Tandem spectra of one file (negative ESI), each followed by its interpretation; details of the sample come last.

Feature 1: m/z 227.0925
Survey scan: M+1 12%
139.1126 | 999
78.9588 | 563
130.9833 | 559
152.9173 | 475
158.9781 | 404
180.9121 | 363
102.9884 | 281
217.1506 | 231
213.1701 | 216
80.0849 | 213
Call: Ion C11H15O5-, likely [M-H]- of C11H16O5; structure open. Some main peaks are unassigned, so the spectrum may be mixed. It comes off at 487 s. CE 35.

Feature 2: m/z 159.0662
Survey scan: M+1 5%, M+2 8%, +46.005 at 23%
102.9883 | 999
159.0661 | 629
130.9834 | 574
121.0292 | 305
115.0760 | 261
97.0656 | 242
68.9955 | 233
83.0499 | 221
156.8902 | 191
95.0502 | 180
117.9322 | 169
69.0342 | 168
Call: Tentative composition C7H11O4-. Some main peaks are unassigned, so the spectrum may be mixed. It comes off at 489 s. CE 35.

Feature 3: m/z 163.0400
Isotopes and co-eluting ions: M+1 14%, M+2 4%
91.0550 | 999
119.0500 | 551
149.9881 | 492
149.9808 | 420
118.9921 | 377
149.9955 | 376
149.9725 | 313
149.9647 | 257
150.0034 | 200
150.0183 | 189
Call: Tentatively Phenylpyruvic acid, O=C(O)C(=O)Cc1ccccc1 (C9H8O3, [M-H]-). Some main peaks are unassigned, so the spectrum may be mixed. It comes off at 479 s. CE 35.

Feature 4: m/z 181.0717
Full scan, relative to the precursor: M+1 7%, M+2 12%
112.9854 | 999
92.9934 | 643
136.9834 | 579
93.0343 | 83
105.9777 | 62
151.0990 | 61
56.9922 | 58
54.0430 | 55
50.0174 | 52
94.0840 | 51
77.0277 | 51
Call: Tentative composition C6H13O6-. Some main peaks are unassigned, so the spectrum may be mixed. It comes off at 476 s. CE 35.

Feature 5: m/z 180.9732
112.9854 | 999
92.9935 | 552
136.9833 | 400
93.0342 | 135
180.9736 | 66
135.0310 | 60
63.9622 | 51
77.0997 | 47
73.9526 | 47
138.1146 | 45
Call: Reads as inorganic or metal-containing ion. Estimated probability 0.80. The spectrum may be mixed. It comes off at 485 s. CE 35.

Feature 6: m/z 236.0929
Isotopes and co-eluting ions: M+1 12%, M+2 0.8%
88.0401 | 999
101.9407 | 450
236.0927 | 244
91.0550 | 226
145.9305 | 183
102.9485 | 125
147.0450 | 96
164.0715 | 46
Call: Ion C12H14NO4-, likely [M-H]- of C12H15NO4; structure open. Likely class: Carboxylic acids and derivatives. This scan alone may not settle the call. Estimated probability 0.89. It comes off at 479 s. CE 35.
Ranked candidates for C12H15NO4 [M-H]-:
- 1-carboxyethylphenylalanine, CC(NC(Cc1ccccc1)C(=O)O)C(=O)O: 0.09
- 2-[(2-methoxyacetyl)amino]-3-phenylpropanoic acid, COCC(=O)NC(Cc1ccccc1)C(=O)O: 0.08
- N-lactoyl-phenylalanine, CC(O)C(=O)NC(Cc1ccccc1)C(=O)O: 0.07
- not listed: 0.76
Annotated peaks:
- 88.0401 = C3H6NO2-
- 91.0550 = C7H7-
- 147.0450 = C9H7O2- (loss of C3H7NO2)
- 164.0715 = C9H10NO2- (loss of C3H4O2)
- 236.0927 = C12H14NO4- (precursor)

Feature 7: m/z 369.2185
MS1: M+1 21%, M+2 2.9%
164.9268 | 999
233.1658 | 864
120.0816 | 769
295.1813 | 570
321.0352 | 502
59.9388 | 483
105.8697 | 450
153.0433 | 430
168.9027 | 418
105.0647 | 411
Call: Tentative composition C22H29N2O3-. This scan alone may not settle the call. Some main peaks are unassigned, so the spectrum may be mixed. It comes off at 491 s. CE 35.

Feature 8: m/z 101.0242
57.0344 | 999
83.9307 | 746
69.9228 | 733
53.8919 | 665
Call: Tentative composition C4H5O3-. The spectrum may be mixed. It comes off at 493 s. CE 35.

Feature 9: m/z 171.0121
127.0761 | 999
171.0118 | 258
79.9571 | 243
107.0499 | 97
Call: Composition C7H7O3S-; not identified further. Some main peaks are unassigned, so the spectrum may be mixed. The spectrum may be mixed. It comes off at 480 s. CE 35.

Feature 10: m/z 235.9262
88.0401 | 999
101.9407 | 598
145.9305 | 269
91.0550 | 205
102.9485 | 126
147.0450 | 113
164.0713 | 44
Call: Reads as inorganic or metal-containing ion. Estimated probability 0.80. The spectrum may be mixed. It comes off at 478 s. CE 35.

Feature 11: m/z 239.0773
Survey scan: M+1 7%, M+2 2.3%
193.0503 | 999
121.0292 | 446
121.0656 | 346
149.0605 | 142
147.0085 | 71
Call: Tentative composition C8H15O8-. This scan alone may not settle the call. Some main peaks are unassigned, so the spectrum may be mixed. It comes off at 496 s. CE 35.

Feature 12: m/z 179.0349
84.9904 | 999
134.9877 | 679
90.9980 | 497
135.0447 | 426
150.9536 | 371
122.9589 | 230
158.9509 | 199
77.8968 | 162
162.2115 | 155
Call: Ion C9H7O4-, likely [M-H]- of C9H8O4; structure open. Some main peaks are unassigned, so the spectrum may be mixed. The spectrum may be mixed. It comes off at 471 s. CE 35.

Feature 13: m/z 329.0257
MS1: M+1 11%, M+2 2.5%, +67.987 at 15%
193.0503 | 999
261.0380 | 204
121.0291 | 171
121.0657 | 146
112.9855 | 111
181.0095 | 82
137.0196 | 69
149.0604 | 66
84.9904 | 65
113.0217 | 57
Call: Candidate ion formulas, none certain: C11H9N2O10- 0.26. It comes off at 498 s. CE 35.

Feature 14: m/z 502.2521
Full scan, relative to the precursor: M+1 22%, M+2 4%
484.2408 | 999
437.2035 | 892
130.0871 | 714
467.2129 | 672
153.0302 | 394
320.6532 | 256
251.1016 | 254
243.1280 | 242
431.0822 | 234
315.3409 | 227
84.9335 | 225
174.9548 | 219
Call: Ion C21H36N5O9-, likely [M-H]- of C21H37N5O9; structure open. This scan alone may not settle the call. Estimated probability 0.92. It comes off at 484 s. CE 35.
Annotated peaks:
- 130.0871 = C6H12NO2-
- 153.0302 = C6H5N2O3-
- 251.1016 = C10H13N5O3-•
- 437.2035 = C20H29N4O7- (loss of CH7NO2)
- 467.2129 = C21H31N4O8- (loss of H2O + NH3)
- 484.2408 = C21H34N5O8- (loss of H2O)

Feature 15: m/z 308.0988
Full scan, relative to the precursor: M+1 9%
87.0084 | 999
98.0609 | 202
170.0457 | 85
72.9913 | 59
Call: Tentatively N-acetylneuraminate, CC(=O)NC1C(O)CC(O)(C(=O)O)OC1C(O)C(O)CO (C11H19NO9, [M-H]-). Likely class: Organooxygen compounds. Estimated probability 0.53. It comes off at 475 s. CE 35.
Ranked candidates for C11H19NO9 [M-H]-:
- N-acetylneuraminate, CC(=O)NC1C(O)CC(O)(C(=O)O)OC1C(O)C(O)CO: 0.53
- Aceneuramic acid, CC(=O)NC(C(O)CC(=O)C(=O)O)C(O)C(O)C(O)CO: 0.08
- not listed: 0.39
Annotated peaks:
- 87.0084 = C3H3O3-
- 98.0609 = C5H8NO-
- 170.0457 = C7H8NO4-

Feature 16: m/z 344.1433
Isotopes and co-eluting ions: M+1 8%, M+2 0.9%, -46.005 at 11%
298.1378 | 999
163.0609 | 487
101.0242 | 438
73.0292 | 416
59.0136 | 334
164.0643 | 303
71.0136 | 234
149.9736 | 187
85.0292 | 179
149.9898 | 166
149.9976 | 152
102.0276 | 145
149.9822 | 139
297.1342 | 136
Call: Composition C16H23O8-; not identified further. The selected precursor is its M+1 isotope peak. It comes off at 489 s. CE 35.

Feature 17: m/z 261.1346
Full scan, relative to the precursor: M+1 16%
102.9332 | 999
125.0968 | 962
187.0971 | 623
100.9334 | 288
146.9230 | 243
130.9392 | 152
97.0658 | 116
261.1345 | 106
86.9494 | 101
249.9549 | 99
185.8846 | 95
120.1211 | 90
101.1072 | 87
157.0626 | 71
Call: Composition C12H21O6-; not identified further. It comes off at 492 s. CE 35.

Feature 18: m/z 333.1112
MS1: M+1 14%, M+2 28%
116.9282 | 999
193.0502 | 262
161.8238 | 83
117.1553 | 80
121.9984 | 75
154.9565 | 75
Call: Composition C15H22ClO6-; not identified further. Another ion of the same compound would help confirm this. Some main peaks are unassigned, so the spectrum may be mixed. It comes off at 496 s. CE 35.

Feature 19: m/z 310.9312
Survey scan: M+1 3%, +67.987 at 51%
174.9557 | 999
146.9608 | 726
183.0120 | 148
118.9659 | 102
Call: Reads as inorganic or metal-containing ion. Estimated probability 0.80. It comes off at 491 s. CE 35.

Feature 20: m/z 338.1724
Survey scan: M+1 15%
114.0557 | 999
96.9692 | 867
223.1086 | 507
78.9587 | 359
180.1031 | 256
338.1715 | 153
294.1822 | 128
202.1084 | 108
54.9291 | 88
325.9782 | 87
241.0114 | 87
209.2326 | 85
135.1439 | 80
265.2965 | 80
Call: Tentative composition C16H24N3O5-. Estimated probability 0.78. It comes off at 467 s. CE 35.
Annotated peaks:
- 114.0557 = C5H8NO2-
- 180.1031 = C10H14NO2-
- 202.1084 = C9H16NO4-
- 223.1086 = C11H15N2O3-
- 294.1822 = C15H24N3O3- (loss of CO2)
- 338.1715 = C16H24N3O5- (precursor)

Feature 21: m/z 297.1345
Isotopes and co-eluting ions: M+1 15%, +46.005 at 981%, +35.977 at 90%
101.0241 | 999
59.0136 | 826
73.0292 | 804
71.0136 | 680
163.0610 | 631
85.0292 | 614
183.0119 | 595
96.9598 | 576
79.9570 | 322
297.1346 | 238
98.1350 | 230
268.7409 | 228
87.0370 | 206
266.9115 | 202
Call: Ion C15H21O6-, likely [M-H]- of C15H22O6; structure open. Estimated probability 0.73. It comes off at 490 s. CE 35.
Ranked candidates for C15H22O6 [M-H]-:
- 2-[2-(4-methoxyphenyl)ethoxy]-6-methyloxane-3,4,5-triol, COc1ccc(CCOC2OC(C)C(O)C(O)C2O)cc1: 0.24
- not listed: 0.76
Annotated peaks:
- 59.0136 = C2H3O2-
- 71.0136 = C3H3O2-
- 73.0292 = C3H5O2-
- 85.0292 = C4H5O2-
- 101.0241 = C4H5O3-
- 163.0610 = C6H11O5-
- 297.1346 = C15H21O6- (precursor)

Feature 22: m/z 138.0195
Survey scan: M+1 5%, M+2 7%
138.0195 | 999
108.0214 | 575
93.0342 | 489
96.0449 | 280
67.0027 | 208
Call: Tentative composition C6H4NO3-. It comes off at 473 s. CE 35.

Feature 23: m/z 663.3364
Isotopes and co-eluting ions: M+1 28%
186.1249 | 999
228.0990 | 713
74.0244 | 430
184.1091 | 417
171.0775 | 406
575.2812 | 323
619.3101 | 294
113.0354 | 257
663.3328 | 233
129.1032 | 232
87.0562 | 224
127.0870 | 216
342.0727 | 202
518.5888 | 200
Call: No confident match or formula. It comes off at 473 s. CE 35.

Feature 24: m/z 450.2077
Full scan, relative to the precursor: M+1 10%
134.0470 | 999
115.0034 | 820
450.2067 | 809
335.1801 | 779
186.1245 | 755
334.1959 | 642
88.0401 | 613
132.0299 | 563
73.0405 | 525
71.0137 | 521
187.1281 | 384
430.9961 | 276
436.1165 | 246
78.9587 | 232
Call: Composition C21H29N4O7-; not identified further. The selected precursor is its M+1 isotope peak. It comes off at 472 s. CE 35.

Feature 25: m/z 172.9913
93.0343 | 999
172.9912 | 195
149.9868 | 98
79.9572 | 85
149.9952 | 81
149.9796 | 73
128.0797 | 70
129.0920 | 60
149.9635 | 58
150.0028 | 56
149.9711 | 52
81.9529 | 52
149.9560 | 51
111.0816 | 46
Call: Tentatively Phenylsulfate, O=S(=O)(O)Oc1ccccc1 (C6H6O4S, [M-H]-). Likely class: Organic sulfuric acids and derivatives. Estimated probability 0.66. The spectrum may be mixed. It comes off at 482 s. CE 35.
Ranked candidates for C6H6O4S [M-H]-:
- Phenylsulfate, O=S(=O)(O)Oc1ccccc1: 0.66
- not listed: 0.34
Annotated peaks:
- 93.0343 = C6H5O- (loss of SO3)
- 172.9912 = C6H5O4S- (precursor)

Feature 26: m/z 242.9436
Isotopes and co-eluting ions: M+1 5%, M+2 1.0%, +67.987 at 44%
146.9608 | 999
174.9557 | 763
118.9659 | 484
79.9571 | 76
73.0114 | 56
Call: Reads as inorganic or metal-containing ion. Estimated probability 0.80. It comes off at 490 s. CE 35.

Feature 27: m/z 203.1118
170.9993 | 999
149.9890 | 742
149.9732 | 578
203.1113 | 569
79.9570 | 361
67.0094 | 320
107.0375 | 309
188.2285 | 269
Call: Tentative composition C10H19O2S-. This scan alone may not settle the call. Some main peaks are unassigned, so the spectrum may be mixed. The spectrum may be mixed. It comes off at 472 s. CE 35.

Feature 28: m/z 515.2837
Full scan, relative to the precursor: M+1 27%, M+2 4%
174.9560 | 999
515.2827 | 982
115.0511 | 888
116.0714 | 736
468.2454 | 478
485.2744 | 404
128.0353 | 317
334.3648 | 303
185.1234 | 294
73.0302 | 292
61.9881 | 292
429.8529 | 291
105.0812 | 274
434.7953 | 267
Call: Composition C22H39N6O8-; not identified further. Likely class: Carboxylic acids and derivatives. This scan alone may not settle the call. Estimated probability 0.97. It comes off at 484 s. CE 35.
Annotated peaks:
- 73.0302 = C3H5O2-
- 115.0511 = C4H7N2O2-
- 116.0714 = C5H10NO2-
- 128.0353 = C5H6NO3-
- 468.2454 = C21H34N5O7- (loss of CH5NO)
- 515.2827 = C22H39N6O8- (precursor)

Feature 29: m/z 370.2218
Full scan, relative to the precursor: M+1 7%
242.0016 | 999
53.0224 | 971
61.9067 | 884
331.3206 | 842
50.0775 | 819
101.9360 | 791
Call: Tentative composition C22H29N2O3-. The selected precursor is its M+1 isotope peak. It comes off at 495 s. CE 35.

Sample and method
Source: Homo sapiens
MS platform: Thermo Fusion Tribrid Orbitrap
Sample: clinical group: ulcerative colitis; treatment: before FMT-AID; material: colon biopsy; sample source: Biopsy; factor: Pre-FMT
Study: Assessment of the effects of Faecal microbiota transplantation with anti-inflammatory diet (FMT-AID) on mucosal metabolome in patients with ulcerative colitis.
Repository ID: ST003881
